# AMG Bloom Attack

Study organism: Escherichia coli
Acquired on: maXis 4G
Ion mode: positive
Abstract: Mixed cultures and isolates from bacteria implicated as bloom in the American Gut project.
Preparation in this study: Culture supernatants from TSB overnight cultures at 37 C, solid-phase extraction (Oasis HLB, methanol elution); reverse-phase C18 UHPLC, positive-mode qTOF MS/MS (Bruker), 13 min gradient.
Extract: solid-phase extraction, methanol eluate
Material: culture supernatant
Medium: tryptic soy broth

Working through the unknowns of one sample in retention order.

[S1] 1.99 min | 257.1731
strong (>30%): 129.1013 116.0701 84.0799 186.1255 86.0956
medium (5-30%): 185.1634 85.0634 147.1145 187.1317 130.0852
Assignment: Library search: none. No formula scored well. Low-mass fragments fit 86.0956 C5H12N+, 84.0799 C5H10N+.

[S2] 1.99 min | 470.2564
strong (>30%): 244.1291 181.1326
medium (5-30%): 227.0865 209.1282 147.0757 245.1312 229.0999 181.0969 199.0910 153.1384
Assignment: Tentative composition C21H36N5O7+. Another ion of the same compound would help confirm this.
Assigned peaks: m/z 147.0757 C5H11N2O3+; m/z 153.1384 C9H17N2+; m/z 181.0969 C9H13N2O2+; m/z 181.1326 C10H17N2O+; m/z 199.0910 C5H15N2O6+; m/z 209.1282 C11H17N2O2+; m/z 229.0999 C18H13+; m/z 244.1291 C10H18N3O4+

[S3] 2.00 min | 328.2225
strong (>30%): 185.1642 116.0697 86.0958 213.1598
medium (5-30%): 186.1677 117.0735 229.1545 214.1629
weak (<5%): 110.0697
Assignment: Tentatively Ile-Val-Pro, CCC(C)C(N)C(=O)NC(C(=O)N1CCCC1C(=O)O)C(C)C or a related isomer (C16H29N3O4, [M+H]+).
Assigned peaks: m/z 86.0958 C5H12N+; m/z 110.0697 C5H8N3+; m/z 116.0697 C5H10NO2+; m/z 185.1642 C10H21N2O+; m/z 213.1598 C11H21N2O2+; m/z 229.1545 C11H21N2O3+ (loss of C5H9NO)
Chance of each structure for C16H29N3O4 [M+H]+: Val-Leu-Pro, CC(C)CC(NC(=O)C(N)C(C)C)C(=O)N1CCCC1C(=O)O, p=0.29; Val-Ile-Pro, CCC(C)C(NC(=O)C(N)C(C)C)C(=O)N1CCCC1C(=O)O, p=0.14; Ile-Val-Pro, CCC(C)C(N)C(=O)NC(C(=O)N1CCCC1C(=O)O)C(C)C, p=0.06; Leu-Val-Pro, CC(C)CC(N)C(=O)NC(C(=O)N1CCCC1C(=O)O)C(C)C, p=0.05; something else, p=0.46

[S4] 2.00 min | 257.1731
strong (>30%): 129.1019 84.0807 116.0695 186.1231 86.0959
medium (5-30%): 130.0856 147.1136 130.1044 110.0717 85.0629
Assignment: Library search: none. No formula scored well. Low-mass fragments fit 86.0959 C5H12N+, 84.0807 C5H10N+.

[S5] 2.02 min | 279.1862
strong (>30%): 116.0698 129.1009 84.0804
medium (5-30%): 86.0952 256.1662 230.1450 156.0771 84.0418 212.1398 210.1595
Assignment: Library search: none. No formula scored well. Low-mass fragments fit 116.0698 C5H10NO2+, 86.0952 C5H12N+, 84.0804 C5H10N+.

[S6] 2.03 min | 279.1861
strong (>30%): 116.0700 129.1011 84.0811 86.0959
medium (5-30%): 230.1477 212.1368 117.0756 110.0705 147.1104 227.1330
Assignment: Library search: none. No formula scored well. Low-mass fragments fit 116.0700 C5H10NO2+, 86.0959 C5H12N+, 84.0811 C5H10N+.

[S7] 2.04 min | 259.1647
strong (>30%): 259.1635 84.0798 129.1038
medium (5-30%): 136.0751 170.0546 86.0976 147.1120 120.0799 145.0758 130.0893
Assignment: Ion C12H23N2O4+, likely [M+H]+ of C12H22N2O4; structure open. Likely class: Carboxylic acids and derivatives.
Assigned peaks: m/z 84.0798 C5H10N+; m/z 86.0976 C5H12N+; m/z 120.0799 C8H10N+; m/z 136.0751 C8H10NO+; m/z 145.0758 C9H9N2+; m/z 147.1120 C6H15N2O2+; m/z 259.1635 precursor
Chance of each structure for C12H22N2O4 [M+H]+: CC(=O)CCCC(=O)NC(CCCCN)C(=O)O (in silico), p=0.12; something else, p=0.88

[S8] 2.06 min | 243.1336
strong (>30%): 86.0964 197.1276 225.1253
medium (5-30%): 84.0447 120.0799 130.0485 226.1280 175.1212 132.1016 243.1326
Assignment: Ion C11H19N2O4+, likely [M+H]+ of C11H18N2O4; structure open.
Assigned peaks: m/z 84.0447 C4H6NO+; m/z 86.0964 C5H12N+; m/z 120.0799 C8H10N+; m/z 130.0485 C5H8NO3+; m/z 132.1016 C6H14NO2+; m/z 197.1276 C10H17N2O2+ (loss of CH2O2); m/z 243.1326 precursor
Chance of each structure for C11H18N2O4 [M+H]+: 3-(5-butan-2-yl-3,6-dioxopiperazin-2-yl)propanoic acid, CCC(C)C1NC(=O)C(CCC(=O)O)NC1=O, p=0.07; PyroglutamylIsoleucine, CCC(C)C(NC(=O)C1CCC(=O)N1)C(=O)O, p=0.06; Pyroglutamylleucine, CC(C)CC(NC(=O)C1CCC(=O)N1)C(=O)O, p=0.05; something else, p=0.82

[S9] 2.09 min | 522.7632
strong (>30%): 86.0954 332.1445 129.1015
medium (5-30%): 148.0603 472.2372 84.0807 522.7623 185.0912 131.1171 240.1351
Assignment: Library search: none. No formula scored well. Low-mass fragments fit 86.0954 C5H12N+, 84.0807 C5H10N+.

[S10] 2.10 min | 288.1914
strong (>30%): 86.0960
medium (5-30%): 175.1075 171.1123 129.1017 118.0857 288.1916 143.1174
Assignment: Tentatively Ile-Gly-Val, CCC(C)C(N)C(=O)NCC(=O)NC(C(=O)O)C(C)C or a related isomer (C13H25N3O4, [M+H]+).
Assigned peaks: m/z 86.0960 C5H12N+; m/z 118.0857 C5H12NO2+; m/z 129.1017 C6H13N2O+; m/z 143.1174 C7H15N2O+; m/z 171.1123 C8H15N2O2+; m/z 175.1075 C7H15N2O3+; m/z 288.1916 precursor
Chance of each structure for C13H25N3O4 [M+H]+: Ile-Gly-Val, CCC(C)C(N)C(=O)NCC(=O)NC(C(=O)O)C(C)C, p=0.56; Leu-Gly-Val, CC(C)CC(N)C(=O)NCC(=O)NC(C(=O)O)C(C)C, p=0.06; something else, p=0.38

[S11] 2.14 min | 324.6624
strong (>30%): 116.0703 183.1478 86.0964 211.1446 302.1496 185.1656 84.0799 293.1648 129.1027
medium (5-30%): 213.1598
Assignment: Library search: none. No formula scored well. Low-mass fragments fit 116.0703 C5H10NO2+, 86.0964 C5H12N+, 84.0799 C5H10N+.

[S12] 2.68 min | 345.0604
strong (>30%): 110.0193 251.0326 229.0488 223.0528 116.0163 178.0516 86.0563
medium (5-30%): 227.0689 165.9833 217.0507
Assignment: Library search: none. No formula scored well.

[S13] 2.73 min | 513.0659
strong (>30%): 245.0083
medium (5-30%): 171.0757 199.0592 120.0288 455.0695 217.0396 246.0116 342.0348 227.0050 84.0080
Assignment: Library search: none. Candidate ion formulas, none certain: C16H23N2O13P2+ 0.11. Low-mass fragments fit 84.0080 C3H2NO2+.

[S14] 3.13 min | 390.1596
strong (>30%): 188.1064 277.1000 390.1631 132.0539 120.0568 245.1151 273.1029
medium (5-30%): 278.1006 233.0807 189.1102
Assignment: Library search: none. No formula scored well.

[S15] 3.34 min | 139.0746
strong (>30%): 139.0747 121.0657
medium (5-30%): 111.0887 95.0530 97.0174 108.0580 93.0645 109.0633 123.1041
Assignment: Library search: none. Candidate ion formulas, none certain: C8H11O2+ 0.88. Top candidate: [M+H]+ of C8H10O2. Under C8H11O2+: fragments: 121.0657 C8H9O+, 109.0633 C7H9O+. Mass differences fit CH2O to 109.0633.

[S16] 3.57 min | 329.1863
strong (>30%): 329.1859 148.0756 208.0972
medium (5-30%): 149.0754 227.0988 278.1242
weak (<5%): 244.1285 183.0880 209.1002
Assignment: Tentative composition C19H25N2O3+.
Assigned peaks: m/z 148.0756 C9H10NO+; m/z 208.0972 C11H14NO3+; m/z 329.1859 precursor

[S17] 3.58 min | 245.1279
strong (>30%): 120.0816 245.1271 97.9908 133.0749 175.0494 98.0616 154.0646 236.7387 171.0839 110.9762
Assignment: Composition C14H17N2O2+; not identified further. A better scan would help confirm this.

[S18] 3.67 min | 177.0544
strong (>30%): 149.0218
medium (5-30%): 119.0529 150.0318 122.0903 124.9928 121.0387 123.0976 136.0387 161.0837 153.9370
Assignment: Tentatively Monoethyl phthalate, CCOC(=O)c1ccccc1C(=O)O (C10H10O4, [M+H-H2O]+). A better scan would help confirm this.
Assigned peaks: m/z 149.0218 C8H5O3+ (loss of C2H4)
Chance of each structure for C10H10O4 [M+H-H2O]+: Monoethyl phthalate, CCOC(=O)c1ccccc1C(=O)O, p=0.70; something else, p=0.30

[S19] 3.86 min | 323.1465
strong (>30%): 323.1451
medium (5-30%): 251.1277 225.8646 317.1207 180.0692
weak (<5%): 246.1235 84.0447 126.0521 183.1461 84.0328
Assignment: Tentative composition C15H24NaO6+. Another ion of the same compound would help confirm this.

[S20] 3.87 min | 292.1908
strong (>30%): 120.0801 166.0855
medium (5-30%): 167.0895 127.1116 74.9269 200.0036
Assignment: Ion C17H26NO3+, likely [M+H]+ of C17H25NO3; structure open. A better scan would help confirm this.
Assigned peaks: m/z 120.0801 C8H10N+; m/z 127.1116 C8H15O+; m/z 166.0855 C9H12NO2+
Chance of each structure for C17H25NO3 [M+H]+: Phe-C8:0, CCCCCCCC(=O)NC(Cc1ccccc1)C(=O)O, p=0.19; CC(C)CCCCC(=O)NC(Cc1ccccc1)C(=O)O (in silico), p=0.03; something else, p=0.78

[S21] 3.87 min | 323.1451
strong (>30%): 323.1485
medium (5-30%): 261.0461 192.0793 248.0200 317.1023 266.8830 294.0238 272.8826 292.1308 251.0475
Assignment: Tentative composition C15H24NaO6+. Another ion of the same compound would help confirm this.

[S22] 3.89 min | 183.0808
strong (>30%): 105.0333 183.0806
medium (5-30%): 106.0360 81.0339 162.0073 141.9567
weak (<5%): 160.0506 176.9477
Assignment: Tentatively Benzophenone, O=C(c1ccccc1)c1ccccc1 (C13H10O, [M+H]+).
Assigned peaks: m/z 81.0339 C5H5O+; m/z 105.0333 C7H5O+ (loss of C6H6); m/z 183.0806 precursor
Chance of each structure for C13H10O [M+H]+: Benzophenone, O=C(c1ccccc1)c1ccccc1, p=0.57; Carlina oxide, C(#Cc1ccco1)Cc1ccccc1, p=0.07; something else, p=0.36

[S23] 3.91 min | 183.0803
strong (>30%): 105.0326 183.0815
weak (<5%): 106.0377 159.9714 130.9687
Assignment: [M+H]+ of C13H10O, probably Benzophenone, O=C(c1ccccc1)c1ccccc1. A better scan would help confirm this.
Assigned peaks: m/z 105.0326 C7H5O+ benzoyl; m/z 183.0815 precursor
Chance of each structure for C13H10O [M+H]+: Benzophenone, O=C(c1ccccc1)c1ccccc1, p=0.87; something else, p=0.13

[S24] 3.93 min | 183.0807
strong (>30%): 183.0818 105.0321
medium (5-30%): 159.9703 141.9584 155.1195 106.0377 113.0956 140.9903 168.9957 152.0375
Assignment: Tentatively Benzophenone, O=C(c1ccccc1)c1ccccc1 (C13H10O, [M+H]+).
Assigned peaks: m/z 105.0321 C7H5O+ (loss of C6H6); m/z 183.0818 precursor
Chance of each structure for C13H10O [M+H]+: Benzophenone, O=C(c1ccccc1)c1ccccc1, p=0.57; Atractylodin, CC=CC#CC#CC=Cc1ccco1, p=0.05; something else, p=0.38

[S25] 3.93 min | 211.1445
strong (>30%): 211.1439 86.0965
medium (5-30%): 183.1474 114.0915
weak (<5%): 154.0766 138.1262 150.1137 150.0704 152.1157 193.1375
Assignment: Tentatively Cyclo(proline-leucine), CC(C)CC1NC(=O)C2CCCN2C1=O or a related isomer (C11H18N2O2, [M+H]+). Likely class: Carboxylic acids and derivatives.
Assigned peaks: m/z 86.0965 C5H12N+; m/z 114.0915 C6H12NO+ (loss of C5H7NO); m/z 138.1262 C9H16N+ (loss of C2H3NO2); m/z 183.1474 C10H19N2O+ (loss of CO); m/z 211.1439 precursor
Chance of each structure for C11H18N2O2 [M+H]+: Cyclo(proline-leucine), CC(C)CC1NC(=O)C2CCCN2C1=O, p=0.34; CCCCC1NC(=O)C2CCCN2C1=O, p=0.03; something else, p=0.63

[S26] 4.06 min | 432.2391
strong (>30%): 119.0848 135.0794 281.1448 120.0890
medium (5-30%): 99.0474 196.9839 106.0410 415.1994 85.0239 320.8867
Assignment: Tentative composition C24H34NO6+. Some main peaks are unassigned, so the spectrum may be mixed.

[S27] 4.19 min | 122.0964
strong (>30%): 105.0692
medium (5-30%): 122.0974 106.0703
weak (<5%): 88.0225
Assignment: Composition C8H12N+; not identified further. A better scan would help confirm this.
Assigned peaks: m/z 105.0692 C8H9+ (loss of NH3); m/z 122.0974 precursor

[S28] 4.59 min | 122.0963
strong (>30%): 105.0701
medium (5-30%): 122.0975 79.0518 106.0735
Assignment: Composition C8H12N+; not identified further. A better scan would help confirm this.
Assigned peaks: m/z 105.0701 C8H9+ (loss of NH3); m/z 122.0975 precursor

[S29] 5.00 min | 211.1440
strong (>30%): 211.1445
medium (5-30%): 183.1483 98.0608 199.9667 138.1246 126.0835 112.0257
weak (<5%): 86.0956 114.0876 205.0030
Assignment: Tentatively Cyclo(proline-leucine), CC(C)CC1NC(=O)C2CCCN2C1=O or a related isomer (C11H18N2O2, [M+H]+).

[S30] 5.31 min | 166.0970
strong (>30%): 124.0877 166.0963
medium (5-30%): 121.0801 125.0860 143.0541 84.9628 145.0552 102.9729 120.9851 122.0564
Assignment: Composition C8H12N3O+; not identified further. A better scan would help confirm this.
